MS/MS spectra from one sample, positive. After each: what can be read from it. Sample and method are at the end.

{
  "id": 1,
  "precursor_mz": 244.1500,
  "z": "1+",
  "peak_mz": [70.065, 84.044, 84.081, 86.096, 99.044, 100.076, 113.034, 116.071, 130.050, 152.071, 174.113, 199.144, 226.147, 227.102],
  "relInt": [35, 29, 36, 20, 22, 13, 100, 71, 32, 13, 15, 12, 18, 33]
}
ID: Low-mass fragments fit 86.096 C5H12N+, 70.065 C4H8N+. Possible markers: 86.096 (leucine or isoleucine immonium), 70.065 (proline immonium). Retention time: 20 s.

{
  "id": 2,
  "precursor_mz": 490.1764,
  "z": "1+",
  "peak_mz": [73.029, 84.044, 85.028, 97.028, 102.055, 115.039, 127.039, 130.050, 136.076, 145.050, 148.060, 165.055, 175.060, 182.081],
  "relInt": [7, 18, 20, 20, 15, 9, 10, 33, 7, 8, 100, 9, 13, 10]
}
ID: Low-mass fragments fit 130.050 C5H8NO3+, 115.039 C5H7O3+, 102.055 C4H8NO2+, 85.028 C4H5O2+, 84.044 C4H6NO+, 73.029 C3H5O2+. Possible markers: 84.044 (glutamate or glutamine fragment). Tentative formulas, best first: C21H34NO8P2+ 0.15. Retention time: 19 s.

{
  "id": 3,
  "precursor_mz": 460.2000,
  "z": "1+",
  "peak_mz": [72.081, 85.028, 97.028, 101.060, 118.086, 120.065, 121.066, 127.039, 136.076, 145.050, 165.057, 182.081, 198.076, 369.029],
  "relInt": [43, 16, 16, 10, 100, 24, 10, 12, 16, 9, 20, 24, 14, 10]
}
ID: Low-mass fragments fit 120.065 C4H10NO3+, 118.086 C5H12NO2+, 85.028 C4H5O2+, 72.081 C4H10N+. Tentative formulas, best first: C17H34NO13+ 0.21. Retention time: 20 s.

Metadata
Source: Homo sapiens
MS platform: Q Exactive
Preparation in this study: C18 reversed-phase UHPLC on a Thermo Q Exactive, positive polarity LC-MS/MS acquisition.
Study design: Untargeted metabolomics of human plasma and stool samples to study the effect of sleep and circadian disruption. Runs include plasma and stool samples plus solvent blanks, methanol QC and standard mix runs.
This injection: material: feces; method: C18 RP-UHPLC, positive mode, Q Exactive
Title: ONR HumanStudy
Accession: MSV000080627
